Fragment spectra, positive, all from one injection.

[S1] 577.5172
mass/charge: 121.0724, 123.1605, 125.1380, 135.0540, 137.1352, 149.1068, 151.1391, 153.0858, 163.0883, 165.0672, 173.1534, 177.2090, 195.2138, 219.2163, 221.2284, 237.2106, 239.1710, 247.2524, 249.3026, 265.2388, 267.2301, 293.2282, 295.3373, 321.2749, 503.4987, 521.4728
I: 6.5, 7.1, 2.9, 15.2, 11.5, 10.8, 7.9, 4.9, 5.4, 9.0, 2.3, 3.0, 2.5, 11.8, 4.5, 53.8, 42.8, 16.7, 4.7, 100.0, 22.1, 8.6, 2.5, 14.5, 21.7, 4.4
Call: Composition C37H69O4+; not identified further. This scan alone may not settle the call. Retention time: 1011 s.

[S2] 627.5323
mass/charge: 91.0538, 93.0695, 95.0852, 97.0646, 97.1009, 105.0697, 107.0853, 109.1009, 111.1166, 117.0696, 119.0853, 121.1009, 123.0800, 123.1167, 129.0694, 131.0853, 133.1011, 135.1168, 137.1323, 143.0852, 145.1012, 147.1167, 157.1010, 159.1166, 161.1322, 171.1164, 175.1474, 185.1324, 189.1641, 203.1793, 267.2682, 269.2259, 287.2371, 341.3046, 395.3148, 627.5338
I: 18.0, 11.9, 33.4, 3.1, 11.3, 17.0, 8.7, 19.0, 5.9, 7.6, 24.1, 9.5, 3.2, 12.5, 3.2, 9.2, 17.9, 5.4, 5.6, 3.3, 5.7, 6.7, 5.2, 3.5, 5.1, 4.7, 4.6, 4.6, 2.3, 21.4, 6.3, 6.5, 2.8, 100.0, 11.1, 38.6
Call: Tentative composition C41H71O4+. Retention time: 1038 s.
Annotated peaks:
  91.0538: C7H7+
  93.0695: C7H9+
  95.0852: C7H11+
  97.1009: C7H13+
  105.0697: C8H9+
  107.0853: C8H11+
  109.1009: C8H13+
  111.1166: C8H15+
  117.0696: C9H9+
  119.0853: C9H11+
  121.1009: C9H13+
  123.1167: C9H15+
  131.0853: C10H11+
  133.1011: C10H13+
  135.1168: C10H15+
  137.1323: C10H17+
  145.1012: C11H13+
  147.1167: C11H15+
  157.1010: C12H13+
  161.1322: C12H17+
  171.1164: C13H15+
  175.1474: C13H19+
  185.1324: C14H17+
  203.1793: C15H23+
  267.2682: C18H35O+
  269.2259: C20H29+
  341.3046: C21H41O3+
  395.3148: C24H43O4+
  627.5338: precursor

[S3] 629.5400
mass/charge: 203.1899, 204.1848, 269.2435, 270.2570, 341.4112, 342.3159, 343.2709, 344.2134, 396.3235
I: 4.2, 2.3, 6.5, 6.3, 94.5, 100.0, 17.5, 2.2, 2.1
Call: Tentative composition C41H71O4+. The selected precursor is its M+2 isotope peak. Retention time: 1025 s.

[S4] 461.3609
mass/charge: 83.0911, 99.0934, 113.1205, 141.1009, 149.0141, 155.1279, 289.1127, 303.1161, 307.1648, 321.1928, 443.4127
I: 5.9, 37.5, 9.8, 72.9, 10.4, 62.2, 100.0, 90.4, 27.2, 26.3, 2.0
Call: Composition C29H49O4+; not identified further. This scan alone may not settle the call. Some main peaks are unassigned, so the spectrum may be mixed. Retention time: 997 s.

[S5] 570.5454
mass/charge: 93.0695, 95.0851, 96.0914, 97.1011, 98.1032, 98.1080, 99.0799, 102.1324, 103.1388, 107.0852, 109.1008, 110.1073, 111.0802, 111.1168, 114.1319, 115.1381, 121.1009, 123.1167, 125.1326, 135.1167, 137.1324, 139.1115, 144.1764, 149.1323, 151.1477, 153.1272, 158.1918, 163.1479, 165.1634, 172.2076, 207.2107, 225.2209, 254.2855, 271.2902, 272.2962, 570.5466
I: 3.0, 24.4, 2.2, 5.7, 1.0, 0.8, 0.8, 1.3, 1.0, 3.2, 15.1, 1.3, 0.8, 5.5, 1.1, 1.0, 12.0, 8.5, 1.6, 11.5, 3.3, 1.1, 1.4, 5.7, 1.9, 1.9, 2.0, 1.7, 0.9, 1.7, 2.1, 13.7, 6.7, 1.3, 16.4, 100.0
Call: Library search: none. No confident formula. Low-mass fragments fit 163.1479 C12H19+, 153.1272 C10H17O+, 151.1477 C11H19+, 149.1323 C11H17+, 137.1324 C10H17+, 135.1167 C10H15+, 125.1326 C9H17+, 123.1167 C9H15+, 121.1009 C9H13+, 111.1168 C8H15+, 109.1008 C8H13+, 107.0852 C8H11+, 97.1011 C7H13+, 95.0851 C7H11+, 93.0695 C7H9+. Retention time: 969 s.

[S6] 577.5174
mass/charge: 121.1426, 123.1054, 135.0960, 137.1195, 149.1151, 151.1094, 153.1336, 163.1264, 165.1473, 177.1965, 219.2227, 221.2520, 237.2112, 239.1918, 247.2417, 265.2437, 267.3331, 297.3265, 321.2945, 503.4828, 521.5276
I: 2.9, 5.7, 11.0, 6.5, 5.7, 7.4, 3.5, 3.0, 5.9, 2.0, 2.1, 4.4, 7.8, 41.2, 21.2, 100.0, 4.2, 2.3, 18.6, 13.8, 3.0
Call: Composition C37H69O4+; not identified further. This scan alone may not settle the call. Retention time: 1003 s.

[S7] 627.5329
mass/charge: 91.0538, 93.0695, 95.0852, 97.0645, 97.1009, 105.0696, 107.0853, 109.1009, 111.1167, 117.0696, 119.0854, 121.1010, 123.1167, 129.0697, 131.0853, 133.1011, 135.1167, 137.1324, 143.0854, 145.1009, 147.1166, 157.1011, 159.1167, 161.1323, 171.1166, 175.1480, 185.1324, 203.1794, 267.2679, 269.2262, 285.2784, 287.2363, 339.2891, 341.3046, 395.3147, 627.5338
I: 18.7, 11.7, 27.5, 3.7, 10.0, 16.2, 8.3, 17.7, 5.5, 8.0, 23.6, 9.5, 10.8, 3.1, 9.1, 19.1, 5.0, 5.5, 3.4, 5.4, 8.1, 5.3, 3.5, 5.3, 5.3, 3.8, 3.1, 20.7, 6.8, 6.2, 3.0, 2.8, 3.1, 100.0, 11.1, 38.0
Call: Tentative composition C41H71O4+. Retention time: 1018 s.
Annotated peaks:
  91.0538: C7H7+
  93.0695: C7H9+
  95.0852: C7H11+
  97.1009: C7H13+
  105.0696: C8H9+
  107.0853: C8H11+
  109.1009: C8H13+
  111.1167: C8H15+
  117.0696: C9H9+
  119.0854: C9H11+
  121.1010: C9H13+
  123.1167: C9H15+
  131.0853: C10H11+
  133.1011: C10H13+
  135.1167: C10H15+
  137.1324: C10H17+
  145.1009: C11H13+
  147.1166: C11H15+
  157.1011: C12H13+
  161.1323: C12H17+
  171.1166: C13H15+
  203.1794: C15H23+
  267.2679: C18H35O+
  269.2262: C20H29+
  341.3046: C21H41O3+
  395.3147: C24H43O4+
  627.5338: precursor

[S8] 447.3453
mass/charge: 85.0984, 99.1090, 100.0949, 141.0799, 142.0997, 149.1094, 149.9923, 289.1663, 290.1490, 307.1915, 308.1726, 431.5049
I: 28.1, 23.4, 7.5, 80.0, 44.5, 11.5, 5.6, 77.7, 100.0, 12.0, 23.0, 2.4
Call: Tentative composition C28H47O4+. Some main peaks are unassigned, so the spectrum may be mixed. Retention time: 970 s.

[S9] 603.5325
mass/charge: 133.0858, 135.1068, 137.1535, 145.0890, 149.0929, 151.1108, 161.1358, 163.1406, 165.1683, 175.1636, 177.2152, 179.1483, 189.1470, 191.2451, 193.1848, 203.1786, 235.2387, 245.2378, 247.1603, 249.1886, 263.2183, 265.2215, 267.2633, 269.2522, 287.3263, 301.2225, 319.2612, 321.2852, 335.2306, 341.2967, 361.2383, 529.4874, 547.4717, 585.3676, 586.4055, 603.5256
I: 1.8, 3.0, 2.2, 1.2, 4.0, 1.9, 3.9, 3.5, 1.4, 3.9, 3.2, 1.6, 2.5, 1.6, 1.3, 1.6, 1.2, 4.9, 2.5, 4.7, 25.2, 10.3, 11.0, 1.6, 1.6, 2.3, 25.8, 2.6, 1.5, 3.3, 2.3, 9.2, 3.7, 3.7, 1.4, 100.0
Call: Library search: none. No confident formula. Precursor loses C4H8 to 547.4717. Low-mass fragments fit 133.0858 C6H13O3+. Retention time: 1032 s.

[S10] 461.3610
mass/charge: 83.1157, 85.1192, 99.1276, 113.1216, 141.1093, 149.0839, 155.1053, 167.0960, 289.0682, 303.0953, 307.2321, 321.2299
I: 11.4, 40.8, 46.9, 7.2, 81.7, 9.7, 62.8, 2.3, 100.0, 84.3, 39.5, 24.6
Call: Tentative composition C29H49O4+. This scan alone may not settle the call. Some main peaks are unassigned, so the spectrum may be mixed. Retention time: 979 s.

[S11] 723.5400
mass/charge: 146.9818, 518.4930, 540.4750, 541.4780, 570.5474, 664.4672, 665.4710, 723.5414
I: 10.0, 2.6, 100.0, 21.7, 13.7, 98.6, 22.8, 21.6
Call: A weak lead: SM 34:2;O2, C39H77N2O6P, [M+Na]+. Retention time: 970 s.
Annotated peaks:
  146.9818: C2H5NaO4P+
  664.4672: C36H68NNaO6P+ (C3H9N lost)
  723.5414: precursor

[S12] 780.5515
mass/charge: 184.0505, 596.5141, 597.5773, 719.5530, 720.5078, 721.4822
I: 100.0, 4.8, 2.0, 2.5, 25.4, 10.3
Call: Tentative composition C44H79NO8P+. Likely class: Glycerophospholipids. Retention time: 1021 s.
Annotated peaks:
  184.0505: C12H8O2+•
  596.5141: C36H71NO3P+
  720.5078: C42H73O7P+•

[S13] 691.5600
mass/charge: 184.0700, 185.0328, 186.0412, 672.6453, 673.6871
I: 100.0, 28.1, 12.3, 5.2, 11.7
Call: Reads as inorganic or metal-containing ion. This scan alone may not settle the call. Retention time: 1022 s.

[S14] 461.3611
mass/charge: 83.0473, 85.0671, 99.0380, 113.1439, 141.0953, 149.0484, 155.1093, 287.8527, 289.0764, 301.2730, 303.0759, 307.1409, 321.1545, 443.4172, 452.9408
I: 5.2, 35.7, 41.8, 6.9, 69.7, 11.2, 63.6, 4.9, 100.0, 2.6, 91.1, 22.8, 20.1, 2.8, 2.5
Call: Composition C29H49O4+; not identified further. This scan alone may not settle the call. Some main peaks are unassigned, so the spectrum may be mixed. Retention time: 1008 s.

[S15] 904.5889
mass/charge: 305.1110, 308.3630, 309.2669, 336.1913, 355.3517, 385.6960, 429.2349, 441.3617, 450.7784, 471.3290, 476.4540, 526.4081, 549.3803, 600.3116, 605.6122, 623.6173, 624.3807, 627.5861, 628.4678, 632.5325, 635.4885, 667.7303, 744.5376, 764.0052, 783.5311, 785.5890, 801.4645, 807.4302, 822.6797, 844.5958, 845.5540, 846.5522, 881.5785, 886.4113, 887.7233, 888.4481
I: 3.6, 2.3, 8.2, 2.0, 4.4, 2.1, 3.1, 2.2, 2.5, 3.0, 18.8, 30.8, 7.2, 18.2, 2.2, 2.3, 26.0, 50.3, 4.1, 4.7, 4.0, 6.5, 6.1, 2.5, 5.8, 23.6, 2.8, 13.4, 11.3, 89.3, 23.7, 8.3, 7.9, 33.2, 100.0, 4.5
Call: Tentative composition C47H87NO13P+. This scan alone may not settle the call. Retention time: 1024 s.

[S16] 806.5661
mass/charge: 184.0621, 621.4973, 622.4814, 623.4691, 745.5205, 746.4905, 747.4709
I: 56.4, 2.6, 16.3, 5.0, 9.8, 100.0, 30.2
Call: Tentative composition C46H81NO8P+. This scan alone may not settle the call. Retention time: 1047 s.

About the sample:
Mass spectrometer: LTQ Velos ETD
Method: LC-MS/MS lipidomics, positive mode
Run type: pooled QC
Data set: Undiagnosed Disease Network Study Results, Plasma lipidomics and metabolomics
